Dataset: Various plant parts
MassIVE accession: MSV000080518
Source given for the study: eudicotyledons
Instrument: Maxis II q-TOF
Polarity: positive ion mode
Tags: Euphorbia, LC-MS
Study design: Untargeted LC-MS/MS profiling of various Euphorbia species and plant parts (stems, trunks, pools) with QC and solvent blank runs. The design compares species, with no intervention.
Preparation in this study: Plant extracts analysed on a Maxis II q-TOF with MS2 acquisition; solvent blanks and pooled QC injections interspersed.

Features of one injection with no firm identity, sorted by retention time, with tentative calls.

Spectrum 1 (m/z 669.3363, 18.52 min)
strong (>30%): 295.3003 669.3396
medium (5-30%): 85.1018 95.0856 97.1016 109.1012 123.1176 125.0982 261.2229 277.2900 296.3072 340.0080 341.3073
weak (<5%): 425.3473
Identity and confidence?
Small ions: 109.1012 C8H13+, 97.1016 C7H13+, 95.0856 C7H11+, 85.1018 C6H13+. No formula scored well. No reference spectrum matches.

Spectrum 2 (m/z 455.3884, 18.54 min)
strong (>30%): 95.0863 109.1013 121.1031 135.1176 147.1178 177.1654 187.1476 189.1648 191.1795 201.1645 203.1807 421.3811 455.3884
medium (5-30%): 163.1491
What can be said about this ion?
C31H51O2+; most likely C31H50O2 as [M+H]+. No structure assigned.
Peak formulas, by exact mass: 455.3884: precursor | 203.1807: C15H23+ | 201.1645: C15H21+ | 191.1795: C14H23+ | 189.1648: C14H21+ | 187.1476: C14H19+ | 177.1654: C13H21+ | 109.1013: C8H13+ | 95.0863: C7H11+

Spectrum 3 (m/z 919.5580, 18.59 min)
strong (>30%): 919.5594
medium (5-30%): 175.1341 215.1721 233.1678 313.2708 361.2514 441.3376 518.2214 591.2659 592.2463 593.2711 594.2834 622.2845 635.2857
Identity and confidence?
No formula scored well. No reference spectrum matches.

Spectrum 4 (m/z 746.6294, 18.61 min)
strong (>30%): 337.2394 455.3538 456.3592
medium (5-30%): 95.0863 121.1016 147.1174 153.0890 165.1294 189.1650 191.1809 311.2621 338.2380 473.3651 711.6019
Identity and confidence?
C46H84NO6+; most likely C46H80O6 as [M+NH4]+. No structure assigned.
Peak formulas, by exact mass: 473.3651: C30H49O4+ | 337.2394: C20H33O4+ | 311.2621: C22H33N+• | 191.1809: C14H23+ | 189.1650: C14H21+ | 95.0863: C7H11+

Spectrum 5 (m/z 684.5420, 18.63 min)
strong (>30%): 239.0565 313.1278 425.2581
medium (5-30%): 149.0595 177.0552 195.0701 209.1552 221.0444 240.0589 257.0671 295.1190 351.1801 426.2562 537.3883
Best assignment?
Best ion formula, uncertain: C39H74NO8+.
Peak formulas, by exact mass: 351.1801: C19H27O6+ | 313.1278: C15H21O7+ | 295.1190: C15H19O6+ | 257.0671: C11H13O7+ | 239.0565: C11H11O6+ | 221.0444: C11H9O5+ | 209.1552: C13H21O2+ | 177.0552: C10H9O3+ | 149.0595: C9H9O2+

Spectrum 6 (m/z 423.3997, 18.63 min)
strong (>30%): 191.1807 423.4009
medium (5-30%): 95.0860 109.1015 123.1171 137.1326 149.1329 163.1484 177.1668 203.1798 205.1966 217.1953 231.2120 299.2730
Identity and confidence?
Best ion formula, uncertain: C31H51+.
Peak formulas, by exact mass: 423.4009: precursor | 299.2730: C22H35+ | 231.2120: C17H27+ | 217.1953: C16H25+ | 205.1966: C15H25+ | 203.1798: C15H23+ | 191.1807: C14H23+ | 137.1326: C10H17+ | 109.1015: C8H13+ | 95.0860: C7H11+

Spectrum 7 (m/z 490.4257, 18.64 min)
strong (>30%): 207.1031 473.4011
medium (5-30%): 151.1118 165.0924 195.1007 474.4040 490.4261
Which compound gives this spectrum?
[M+NH4]+ of C31H52O3; probably alpha-TOCHOPHERYL ACETATE, CC(=O)Oc1c(C)c(C)c2c(c1C)CCC(C)(CCCC(C)CCCC(C)CCCC(C)C)O2 or a near isomer. Likely class: Prenol lipids.
Chance of each structure for C31H52O3 [M+NH4]+: alpha-TOCHOPHERYL ACETATE, CC(=O)Oc1c(C)c(C)c2c(c1C)CCC(C)(CCCC(C)CCCC(C)CCCC(C)C)O2 (77%) | not listed (23%)
Peak formulas, by exact mass: 490.4261: precursor | 473.4011: C31H53O3+ (NH3 lost) | 207.1031: C12H15O3+ | 165.0924: C10H13O2+ | 151.1118: C10H15O+

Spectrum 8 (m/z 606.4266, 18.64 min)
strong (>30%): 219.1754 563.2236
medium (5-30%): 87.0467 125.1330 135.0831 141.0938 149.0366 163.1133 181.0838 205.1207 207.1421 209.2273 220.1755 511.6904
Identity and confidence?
Small ions: 163.1133 C11H15O+, 125.1330 C9H17+. No formula scored well. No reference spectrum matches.

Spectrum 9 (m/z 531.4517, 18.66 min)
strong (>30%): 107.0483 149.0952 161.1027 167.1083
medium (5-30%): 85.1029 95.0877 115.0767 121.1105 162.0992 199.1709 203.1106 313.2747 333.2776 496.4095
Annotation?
Ion formula C33H59N2O3+; adduct and structure open. This ion alone may not settle the call.

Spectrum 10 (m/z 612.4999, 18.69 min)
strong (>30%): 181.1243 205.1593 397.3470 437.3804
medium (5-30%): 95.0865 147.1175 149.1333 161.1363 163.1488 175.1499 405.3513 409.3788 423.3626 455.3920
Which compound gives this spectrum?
Best ion formula, uncertain: C39H66NO4+.
Peak formulas, by exact mass: 455.3920: C31H51O2+ | 437.3804: C31H49O+ | 423.3626: C30H47O+ | 405.3513: C30H45+ | 397.3470: C28H45O+ | 205.1593: C14H21O+ | 95.0865: C7H11+

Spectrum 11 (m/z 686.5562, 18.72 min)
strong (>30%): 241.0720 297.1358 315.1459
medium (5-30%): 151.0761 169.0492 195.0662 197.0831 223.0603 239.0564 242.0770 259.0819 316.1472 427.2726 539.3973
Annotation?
Best ion formula, uncertain: C39H76NO8+.
Peak formulas, by exact mass: 315.1459: C15H23O7+ | 297.1358: C15H21O6+ | 259.0819: C11H15O7+ | 241.0720: C11H13O6+ | 239.0564: C11H11O6+ | 223.0603: C11H11O5+ | 197.0831: C13H11NO+• | 195.0662: C10H11O4+ | 169.0492: C8H9O4+ | 151.0761: C9H11O2+

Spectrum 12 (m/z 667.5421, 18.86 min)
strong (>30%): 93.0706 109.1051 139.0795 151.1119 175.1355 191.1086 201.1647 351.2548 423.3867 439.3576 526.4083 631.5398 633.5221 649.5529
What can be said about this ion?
Best ion formula, uncertain: C42H71N2O4+. This ion alone may not settle the call.

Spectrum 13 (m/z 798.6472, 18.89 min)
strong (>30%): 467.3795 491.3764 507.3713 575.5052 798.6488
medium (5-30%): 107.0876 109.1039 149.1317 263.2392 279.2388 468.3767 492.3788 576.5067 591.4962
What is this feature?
No formula scored well. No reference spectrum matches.

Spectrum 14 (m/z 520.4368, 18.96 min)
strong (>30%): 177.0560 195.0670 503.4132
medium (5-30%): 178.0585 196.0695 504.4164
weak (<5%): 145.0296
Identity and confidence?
Tentatively Docosyl trans-ferulate, CCCCCCCCCCCCCCCCCCCCCCOC(=O)C=Cc1ccc(O)c(OC)c1 or a related isomer (C32H54O4, [M+NH4]+). Likely class: Cinnamic acids and derivatives.
Chance of each structure for C32H54O4 [M+NH4]+: Docosyl trans-ferulate, CCCCCCCCCCCCCCCCCCCCCCOC(=O)C=Cc1ccc(O)c(OC)c1 (65%) | not listed (35%)
Peak formulas, by exact mass: 503.4132: C32H55O4+ (NH3 lost) | 195.0670: C10H11O4+ | 177.0560: C10H9O3+ | 145.0296: C9H5O2+

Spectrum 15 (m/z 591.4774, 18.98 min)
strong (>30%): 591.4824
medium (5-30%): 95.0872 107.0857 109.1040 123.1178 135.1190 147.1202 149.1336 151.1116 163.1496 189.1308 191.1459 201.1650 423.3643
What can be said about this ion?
Small ions: 107.0857 C8H11+. No formula scored well. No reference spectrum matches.

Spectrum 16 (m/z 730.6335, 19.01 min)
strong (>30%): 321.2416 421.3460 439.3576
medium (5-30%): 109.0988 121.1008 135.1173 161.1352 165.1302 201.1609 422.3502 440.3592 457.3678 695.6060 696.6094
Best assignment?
Ion formula C46H84NO5+; adduct and structure open. A better scan would help confirm this. Some main peaks are unassigned, so the spectrum may be mixed.

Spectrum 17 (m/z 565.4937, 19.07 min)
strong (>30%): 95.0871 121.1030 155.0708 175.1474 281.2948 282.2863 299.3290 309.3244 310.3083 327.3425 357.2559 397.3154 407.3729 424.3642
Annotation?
Best ion formula, uncertain: C34H65N2O4+. This ion alone may not settle the call.

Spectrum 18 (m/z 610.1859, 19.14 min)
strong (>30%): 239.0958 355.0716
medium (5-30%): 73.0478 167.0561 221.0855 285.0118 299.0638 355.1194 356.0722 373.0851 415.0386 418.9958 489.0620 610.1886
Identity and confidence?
Likely siloxane background ion.

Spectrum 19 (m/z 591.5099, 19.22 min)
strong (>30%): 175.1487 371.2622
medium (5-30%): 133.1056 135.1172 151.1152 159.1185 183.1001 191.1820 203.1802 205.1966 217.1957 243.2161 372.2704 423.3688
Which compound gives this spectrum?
Ion formula C36H67N2O4+; adduct and structure open. This ion alone may not settle the call. Some main peaks are unassigned, so the spectrum may be mixed.

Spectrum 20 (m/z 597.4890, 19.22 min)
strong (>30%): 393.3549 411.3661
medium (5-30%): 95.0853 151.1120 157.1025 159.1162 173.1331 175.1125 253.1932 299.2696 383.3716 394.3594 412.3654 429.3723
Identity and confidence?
Best ion formula, uncertain: C39H65O4+.
Peak formulas, by exact mass: 429.3723: C29H49O2+ | 411.3661: C29H47O+ | 393.3549: C29H45+ | 175.1125: C12H15O+ | 173.1331: C13H17+ | 157.1025: C12H13+ | 151.1120: C10H15O+ | 95.0853: C7H11+

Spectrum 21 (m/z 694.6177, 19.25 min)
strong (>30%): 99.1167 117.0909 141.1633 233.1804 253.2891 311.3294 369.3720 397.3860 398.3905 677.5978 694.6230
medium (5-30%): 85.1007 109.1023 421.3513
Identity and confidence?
C39H84NO8+; most likely C39H80O8 as [M+NH4]+. No structure assigned. Likely class: Organooxygen compounds.
Chance of each structure for C39H80O8 [M+NH4]+: CCCCCCCCCCCCCCCCCCOC(C)COC(C)COC(C)COC(C)COC(C)COC(C)COC(C)CO (8%) | CCCCCCCCCCCCCCCCCCOCC(C)OCC(C)OCC(C)OCC(C)OCC(C)OCC(C)OCC(C)O (in silico) (7%) | not listed (85%)
Peak formulas, by exact mass: 694.6230: precursor | 677.5978: C39H81O8+ (NH3 lost) | 421.3513: C23H49O6+ | 369.3720: C24H49O2+ | 253.2891: C18H37+ | 141.1633: C10H21+ | 117.0909: C6H13O2+ | 109.1023: C8H13+ | 99.1167: C7H15+ | 85.1007: C6H13+

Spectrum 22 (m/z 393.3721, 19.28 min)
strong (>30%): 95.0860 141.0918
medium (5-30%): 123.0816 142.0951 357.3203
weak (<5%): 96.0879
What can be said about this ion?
C26H49O2+; most likely C26H48O2 as [M+H]+. No structure assigned. Likely class: Fatty Acyls.
Peak formulas, by exact mass: 141.0918: C8H13O2+ | 123.0816: C8H11O+ | 95.0860: C7H11+

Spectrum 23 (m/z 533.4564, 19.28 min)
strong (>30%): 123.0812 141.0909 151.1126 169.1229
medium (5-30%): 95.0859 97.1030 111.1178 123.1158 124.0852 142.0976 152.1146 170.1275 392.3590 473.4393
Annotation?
Best ion formula, uncertain: C34H61O4+.
Peak formulas, by exact mass: 473.4393: C32H57O2+ (C2H4O2 lost) | 169.1229: C10H17O2+ | 151.1126: C10H15O+ | 141.0909: C8H13O2+ | 123.0812: C8H11O+ | 111.1178: C8H15+ | 95.0859: C7H11+

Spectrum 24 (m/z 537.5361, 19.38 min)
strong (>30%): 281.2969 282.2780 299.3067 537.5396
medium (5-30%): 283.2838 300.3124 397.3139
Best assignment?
Tentatively N-[2-(hexadecanoylamino)ethyl]hexadecanamide, CCCCCCCCCCCCCCCC(=O)NCCNC(=O)CCCCCCCCCCCCCCC or a related isomer (C34H68N2O2, [M+H]+). Likely class: Fatty Acyls. A better scan would help confirm this.
Chance of each structure for C34H68N2O2 [M+H]+: N-[2-(hexadecanoylamino)ethyl]hexadecanamide, CCCCCCCCCCCCCCCC(=O)NCCNC(=O)CCCCCCCCCCCCCCC (62%) | not listed (38%)
Peak formulas, by exact mass: 537.5396: precursor | 299.3067: C18H39N2O+ | 281.2969: C18H37N2+

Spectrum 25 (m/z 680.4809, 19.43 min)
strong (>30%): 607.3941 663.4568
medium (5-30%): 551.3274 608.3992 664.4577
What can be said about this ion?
[M+NH4]+ of C42H63O4P, probably Tris(2,4-di-tert-butylphenyl)phosphate, CC(C)(C)c1ccc(OP(=O)(Oc2ccc(C(C)(C)C)cc2C(C)(C)C)Oc2ccc(C(C)(C)C)cc2C(C)(C)C)c(C(C)(C)C)c1. Likely class: Organic phosphoric acids and derivatives. A better scan would help confirm this.
Chance of each structure for C42H63O4P [M+NH4]+: Tris(2,4-di-tert-butylphenyl)phosphate, CC(C)(C)c1ccc(OP(=O)(Oc2ccc(C(C)(C)C)cc2C(C)(C)C)Oc2ccc(C(C)(C)C)cc2C(C)(C)C)c(C(C)(C)C)c1 (73%) | not listed (27%)
Peak formulas, by exact mass: 663.4568: C42H64O4P+ (NH3 lost) | 607.3941: C38H56O4P+ (C4H11N lost) | 551.3274: C34H48O4P+

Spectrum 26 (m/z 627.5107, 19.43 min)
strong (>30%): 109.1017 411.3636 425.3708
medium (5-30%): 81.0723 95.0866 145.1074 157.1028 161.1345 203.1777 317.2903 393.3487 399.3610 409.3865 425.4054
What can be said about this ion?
Small ions: 157.1028 C12H13+, 109.1017 C8H13+, 95.0866 C7H11+. No formula scored well. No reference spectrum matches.

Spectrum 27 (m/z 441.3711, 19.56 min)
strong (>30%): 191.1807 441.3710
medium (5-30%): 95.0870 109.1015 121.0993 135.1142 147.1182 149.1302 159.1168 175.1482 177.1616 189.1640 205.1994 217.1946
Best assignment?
Small ions: 109.1015 C8H13+. No formula scored well. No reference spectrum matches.

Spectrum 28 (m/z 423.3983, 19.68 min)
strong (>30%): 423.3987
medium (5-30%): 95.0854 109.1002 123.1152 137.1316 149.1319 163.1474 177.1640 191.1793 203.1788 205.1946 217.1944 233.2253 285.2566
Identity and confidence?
Best ion formula, uncertain: C31H51+. A better scan would help confirm this.

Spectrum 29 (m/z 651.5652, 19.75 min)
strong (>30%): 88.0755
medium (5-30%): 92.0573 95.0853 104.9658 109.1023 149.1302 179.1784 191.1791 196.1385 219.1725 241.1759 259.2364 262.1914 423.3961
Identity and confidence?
Small ions: 109.1023 C8H13+, 95.0853 C7H11+, 88.0755 C4H10NO+. No formula scored well. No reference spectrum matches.
